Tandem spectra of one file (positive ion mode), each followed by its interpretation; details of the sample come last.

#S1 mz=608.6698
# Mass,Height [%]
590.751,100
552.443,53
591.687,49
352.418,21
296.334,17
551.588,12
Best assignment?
Likely inorganic or metal-containing ion. Estimated probability 0.80. Retention time: 32.3 min.

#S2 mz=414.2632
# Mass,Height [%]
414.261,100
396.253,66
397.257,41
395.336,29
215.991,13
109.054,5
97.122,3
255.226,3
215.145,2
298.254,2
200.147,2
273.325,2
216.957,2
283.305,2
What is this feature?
Tentative composition C25H36NO4+. Retention time: 32.3 min.

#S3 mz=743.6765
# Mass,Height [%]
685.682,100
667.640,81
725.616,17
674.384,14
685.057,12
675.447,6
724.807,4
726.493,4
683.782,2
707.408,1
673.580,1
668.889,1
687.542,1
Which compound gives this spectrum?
Tentative composition C49H88N2NaO+. A better scan would help confirm this. Some main peaks are unassigned, so the spectrum may be mixed. Retention time: 32.3 min.

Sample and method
Source given for the study: soil microbial community
Acquired on: LTQ Orbitrap Velos Pro
Material: arid grassland soil
Method: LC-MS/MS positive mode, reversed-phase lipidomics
Time: 10 min after wet-up
Treatment: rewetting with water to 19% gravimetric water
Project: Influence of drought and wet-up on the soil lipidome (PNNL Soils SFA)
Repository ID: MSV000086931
